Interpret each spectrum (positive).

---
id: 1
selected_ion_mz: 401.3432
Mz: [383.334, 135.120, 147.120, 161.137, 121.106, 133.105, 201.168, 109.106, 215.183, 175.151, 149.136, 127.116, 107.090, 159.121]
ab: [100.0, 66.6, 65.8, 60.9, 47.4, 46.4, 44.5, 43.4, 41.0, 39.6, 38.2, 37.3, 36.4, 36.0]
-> Composition C27H45O2+; not identified further. Much of the strong signal is not assigned to this ion. Eluted at 5.8 min.

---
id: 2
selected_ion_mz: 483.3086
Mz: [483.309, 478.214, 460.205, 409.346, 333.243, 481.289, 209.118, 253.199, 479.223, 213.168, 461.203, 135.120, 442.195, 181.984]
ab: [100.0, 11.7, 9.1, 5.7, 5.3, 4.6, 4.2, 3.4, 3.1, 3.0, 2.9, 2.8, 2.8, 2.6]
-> Not annotated. Eluted at 5.9 min.

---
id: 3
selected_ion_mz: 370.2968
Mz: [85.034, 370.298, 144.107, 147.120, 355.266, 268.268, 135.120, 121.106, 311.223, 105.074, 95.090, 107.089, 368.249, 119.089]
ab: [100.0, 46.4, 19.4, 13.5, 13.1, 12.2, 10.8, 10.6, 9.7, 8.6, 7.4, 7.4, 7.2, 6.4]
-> Composition C21H40NO4+; not identified further. Much of the strong signal is not assigned to this ion. Eluted at 5.9 min.

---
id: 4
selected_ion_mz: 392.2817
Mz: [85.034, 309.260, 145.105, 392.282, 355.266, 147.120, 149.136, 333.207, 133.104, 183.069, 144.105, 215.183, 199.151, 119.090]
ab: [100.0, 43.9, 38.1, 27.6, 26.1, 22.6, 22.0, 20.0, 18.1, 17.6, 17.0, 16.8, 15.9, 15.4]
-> Best ion formula, uncertain: C21H39NNaO4+. Another ion of the same compound would help confirm this. Much of the strong signal is not assigned to this ion. Eluted at 6.0 min.

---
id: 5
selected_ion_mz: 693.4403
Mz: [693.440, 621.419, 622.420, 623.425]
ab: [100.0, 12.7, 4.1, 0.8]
annotation: ["C33H66NaO13+ (precursor)", "C30H62NaO11+ loss of C3H4O2", null, null]
-> Ion C33H66NaO13+, likely [M+Na]+ of C33H66O13; structure open. Another ion of the same compound would help confirm this. Eluted at 6.0 min.

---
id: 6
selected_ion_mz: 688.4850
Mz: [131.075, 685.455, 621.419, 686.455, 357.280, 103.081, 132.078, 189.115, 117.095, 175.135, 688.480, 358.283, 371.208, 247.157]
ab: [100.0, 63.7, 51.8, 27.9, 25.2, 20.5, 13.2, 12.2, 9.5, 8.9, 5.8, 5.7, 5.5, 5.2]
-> Best ion formula, uncertain: C33H70NO13+. This scan alone may not settle the call. Eluted at 6.0 min.

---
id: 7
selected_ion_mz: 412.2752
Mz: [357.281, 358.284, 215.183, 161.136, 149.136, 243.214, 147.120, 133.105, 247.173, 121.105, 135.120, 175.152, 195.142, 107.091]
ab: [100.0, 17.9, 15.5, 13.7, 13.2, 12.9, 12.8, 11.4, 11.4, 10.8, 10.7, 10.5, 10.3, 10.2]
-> Unassigned. Eluted at 6.1 min.

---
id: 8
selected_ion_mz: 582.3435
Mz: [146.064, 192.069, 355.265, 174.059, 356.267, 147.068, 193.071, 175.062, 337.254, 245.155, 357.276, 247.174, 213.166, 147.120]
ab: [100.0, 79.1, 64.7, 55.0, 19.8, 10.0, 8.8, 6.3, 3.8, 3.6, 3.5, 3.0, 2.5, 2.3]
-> Best ion formula, uncertain: C34H48NO7+. This scan alone may not settle the call. Eluted at 6.2 min.

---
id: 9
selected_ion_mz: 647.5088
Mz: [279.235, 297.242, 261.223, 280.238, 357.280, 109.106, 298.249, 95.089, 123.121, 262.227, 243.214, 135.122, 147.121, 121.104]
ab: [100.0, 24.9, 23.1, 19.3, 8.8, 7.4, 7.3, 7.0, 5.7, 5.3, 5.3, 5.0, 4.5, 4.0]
annotation: ["C18H31O2+", "C18H33O3+", "C18H29O+", null, null, null, null, null, null, null, "C18H27+", null, null, null]
-> Best ion formula, uncertain: C36H71O9+. Eluted at 6.2 min.

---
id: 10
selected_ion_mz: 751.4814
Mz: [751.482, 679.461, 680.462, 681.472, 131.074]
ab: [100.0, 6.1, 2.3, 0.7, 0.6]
annotation: ["C36H72NaO14+ (precursor)", "C33H68NaO12+ loss of C3H4O2", null, null, null]
-> Best ion formula, uncertain: C36H72NaO14+. Another ion of the same compound would help confirm this. Eluted at 6.2 min.

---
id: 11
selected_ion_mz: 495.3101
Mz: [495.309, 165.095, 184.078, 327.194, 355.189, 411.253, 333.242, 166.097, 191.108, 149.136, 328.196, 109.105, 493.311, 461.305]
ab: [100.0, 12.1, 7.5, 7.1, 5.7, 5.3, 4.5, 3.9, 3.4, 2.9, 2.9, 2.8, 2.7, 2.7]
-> Not annotated. Eluted at 6.2 min.

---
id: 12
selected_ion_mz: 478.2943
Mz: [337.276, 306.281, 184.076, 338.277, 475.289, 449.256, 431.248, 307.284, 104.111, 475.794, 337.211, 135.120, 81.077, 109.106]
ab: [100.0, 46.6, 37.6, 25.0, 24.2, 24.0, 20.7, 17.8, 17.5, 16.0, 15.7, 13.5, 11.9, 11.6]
annotation: ["C21H37O3+ loss of C2H8NO4P", "C20H36NO+ loss of C3H9O6P", null, null, null, null, null, null, null, null, null, "C10H15+", null, null]
-> Best ion formula, uncertain: C23H45NO7P+. Likely class: Glycerophospholipids. Eluted at 6.3 min.

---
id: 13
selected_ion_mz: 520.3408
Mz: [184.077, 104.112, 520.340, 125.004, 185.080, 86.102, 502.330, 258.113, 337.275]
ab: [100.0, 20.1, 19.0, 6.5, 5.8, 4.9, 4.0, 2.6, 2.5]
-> Ion C26H51NO7P+, likely [M+H]+ of C26H50NO7P; structure open. Eluted at 6.3 min.

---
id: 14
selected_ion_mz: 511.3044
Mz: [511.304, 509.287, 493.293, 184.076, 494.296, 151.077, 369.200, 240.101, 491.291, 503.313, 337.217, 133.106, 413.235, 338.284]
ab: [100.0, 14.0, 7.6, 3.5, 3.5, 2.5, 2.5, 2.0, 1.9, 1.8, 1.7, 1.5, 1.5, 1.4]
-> Best ion formula, uncertain: C29H44NaO6+. This scan alone may not settle the call. Eluted at 6.4 min.

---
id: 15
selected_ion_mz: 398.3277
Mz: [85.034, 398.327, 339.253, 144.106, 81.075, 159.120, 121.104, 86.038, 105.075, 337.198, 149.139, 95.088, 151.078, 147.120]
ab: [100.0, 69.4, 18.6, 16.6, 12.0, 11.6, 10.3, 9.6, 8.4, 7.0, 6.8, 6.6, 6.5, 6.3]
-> Composition C23H44NO4+; not identified further. This scan alone may not settle the call. Much of the strong signal is not assigned to this ion. Eluted at 6.4 min.

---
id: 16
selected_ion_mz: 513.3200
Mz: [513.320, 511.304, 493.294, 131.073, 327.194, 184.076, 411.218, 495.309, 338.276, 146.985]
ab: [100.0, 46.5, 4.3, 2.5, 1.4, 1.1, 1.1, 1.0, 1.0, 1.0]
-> Ranked ion formulas (unconfirmed): C26H45N2O8+ (score 0.47, explains 79%). Eluted at 6.4 min.

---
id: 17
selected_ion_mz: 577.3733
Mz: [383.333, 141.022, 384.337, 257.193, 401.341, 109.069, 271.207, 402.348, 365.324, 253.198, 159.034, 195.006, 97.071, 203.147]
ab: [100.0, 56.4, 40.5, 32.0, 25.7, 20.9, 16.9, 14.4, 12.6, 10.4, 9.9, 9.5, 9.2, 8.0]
annotation: ["C27H43O+ loss of C6H10O7", null, null, "C18H25O+", null, null, "C19H27O+", null, "C27H41+", "C19H25+", null, null, null, "C14H19O+"]
-> Ion C33H53O8+, likely [M+H]+ of C33H52O8; structure open. Likely class: Steroids and steroid derivatives. Eluted at 6.5 min.

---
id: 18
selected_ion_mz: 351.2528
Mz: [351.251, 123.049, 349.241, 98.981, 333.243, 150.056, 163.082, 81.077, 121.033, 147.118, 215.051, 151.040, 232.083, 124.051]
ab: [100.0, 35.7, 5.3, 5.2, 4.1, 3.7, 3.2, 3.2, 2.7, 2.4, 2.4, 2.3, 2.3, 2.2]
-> Composition C19H36NaO4+; not identified further. Another ion of the same compound would help confirm this. Eluted at 6.5 min.

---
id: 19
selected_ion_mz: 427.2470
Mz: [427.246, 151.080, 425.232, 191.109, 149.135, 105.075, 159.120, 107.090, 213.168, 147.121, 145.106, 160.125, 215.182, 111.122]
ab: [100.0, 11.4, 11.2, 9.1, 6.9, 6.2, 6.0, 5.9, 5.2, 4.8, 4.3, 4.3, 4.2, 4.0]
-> Best ion formula, uncertain: C24H36NaO5+. This scan alone may not settle the call. Eluted at 6.5 min.

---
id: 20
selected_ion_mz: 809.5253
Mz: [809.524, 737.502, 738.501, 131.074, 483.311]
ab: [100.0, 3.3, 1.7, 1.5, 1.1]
annotation: ["C39H78NaO15+ (precursor)", "C36H74NaO13+ loss of C3H4O2", null, null, null]
-> Best ion formula, uncertain: C39H78NaO15+. Another ion of the same compound would help confirm this. Eluted at 6.5 min.

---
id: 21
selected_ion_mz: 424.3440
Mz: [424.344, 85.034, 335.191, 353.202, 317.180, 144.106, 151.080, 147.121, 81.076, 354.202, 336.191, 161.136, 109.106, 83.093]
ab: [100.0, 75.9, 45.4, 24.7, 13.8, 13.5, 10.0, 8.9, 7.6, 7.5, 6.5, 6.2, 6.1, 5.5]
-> Best ion formula, uncertain: C25H46NO4+. Much of the strong signal is not assigned to this ion. Eluted at 6.6 min.

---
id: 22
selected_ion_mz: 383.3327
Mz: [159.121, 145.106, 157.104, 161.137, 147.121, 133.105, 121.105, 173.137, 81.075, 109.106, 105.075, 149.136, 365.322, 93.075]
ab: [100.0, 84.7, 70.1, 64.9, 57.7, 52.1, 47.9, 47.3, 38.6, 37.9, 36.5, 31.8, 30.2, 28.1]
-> Composition C27H43O+; not identified further. Much of the strong signal is not assigned to this ion. Eluted at 6.6 min.

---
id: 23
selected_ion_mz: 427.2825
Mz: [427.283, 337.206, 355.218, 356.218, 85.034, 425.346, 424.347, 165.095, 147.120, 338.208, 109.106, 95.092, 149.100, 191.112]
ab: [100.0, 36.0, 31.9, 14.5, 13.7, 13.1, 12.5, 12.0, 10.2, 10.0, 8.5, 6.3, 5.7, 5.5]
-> Composition C25H40NaO4+; not identified further. Another ion of the same compound would help confirm this. Much of the strong signal is not assigned to this ion. Eluted at 6.7 min.

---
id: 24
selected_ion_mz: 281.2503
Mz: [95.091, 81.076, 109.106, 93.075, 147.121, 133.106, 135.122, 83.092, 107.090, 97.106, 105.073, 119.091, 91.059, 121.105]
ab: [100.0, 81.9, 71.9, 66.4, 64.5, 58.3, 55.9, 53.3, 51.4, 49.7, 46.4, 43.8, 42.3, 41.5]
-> Composition C18H33O2+; not identified further. Much of the strong signal is not assigned to this ion. Eluted at 6.7 min.

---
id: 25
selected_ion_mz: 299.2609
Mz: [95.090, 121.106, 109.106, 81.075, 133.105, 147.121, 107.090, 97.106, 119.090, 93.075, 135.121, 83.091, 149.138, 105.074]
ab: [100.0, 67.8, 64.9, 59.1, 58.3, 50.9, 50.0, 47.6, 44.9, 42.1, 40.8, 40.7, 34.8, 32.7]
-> Composition C18H35O3+; not identified further. This scan alone may not settle the call. Much of the strong signal is not assigned to this ion. Eluted at 6.7 min.

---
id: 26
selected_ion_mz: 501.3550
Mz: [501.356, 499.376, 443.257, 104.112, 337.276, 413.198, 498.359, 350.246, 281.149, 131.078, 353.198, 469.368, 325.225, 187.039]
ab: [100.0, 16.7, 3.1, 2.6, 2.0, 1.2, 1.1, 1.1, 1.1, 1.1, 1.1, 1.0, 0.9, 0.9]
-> Best ion formula, uncertain: C29H50NaO5+. Another ion of the same compound would help confirm this. Eluted at 6.7 min.

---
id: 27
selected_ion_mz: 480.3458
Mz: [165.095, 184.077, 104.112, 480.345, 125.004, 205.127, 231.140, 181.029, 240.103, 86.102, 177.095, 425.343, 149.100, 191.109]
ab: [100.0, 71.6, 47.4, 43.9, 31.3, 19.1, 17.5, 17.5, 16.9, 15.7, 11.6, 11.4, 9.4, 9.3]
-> Composition C24H51NO6P+; not identified further. Eluted at 6.8 min.

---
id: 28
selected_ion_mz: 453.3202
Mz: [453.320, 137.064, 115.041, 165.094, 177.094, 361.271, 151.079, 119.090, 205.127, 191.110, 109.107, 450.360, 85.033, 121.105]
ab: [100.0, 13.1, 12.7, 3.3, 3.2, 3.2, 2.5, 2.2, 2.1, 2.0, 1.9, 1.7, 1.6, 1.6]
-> Composition C24H46NaO6+; not identified further. This scan alone may not settle the call. Eluted at 6.8 min.

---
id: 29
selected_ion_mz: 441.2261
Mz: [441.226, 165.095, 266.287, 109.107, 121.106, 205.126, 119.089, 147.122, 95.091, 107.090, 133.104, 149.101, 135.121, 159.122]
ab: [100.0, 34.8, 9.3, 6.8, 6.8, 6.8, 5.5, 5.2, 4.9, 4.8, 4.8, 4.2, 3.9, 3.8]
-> Best ion formula, uncertain: C24H34NaO6+. This scan alone may not settle the call. Eluted at 6.9 min.

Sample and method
Organism or sample type: Mus musculus
Instrument: impact
Preparation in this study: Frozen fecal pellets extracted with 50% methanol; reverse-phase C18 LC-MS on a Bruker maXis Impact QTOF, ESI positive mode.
Treatment: Trypanosoma cruzi infection (CL+Luc)
Extract: 50% methanol
Health: Chagas disease (infected)
Method: LC-MS C18 positive ESI, maXis Impact
Material: feces
Infection phase: post
Latitude and longitude as deposited: 32.84 N, 117.26 W
Time: day 3 post-infection
Keywords: Chagas, fecal, Trypanosoma cruzi
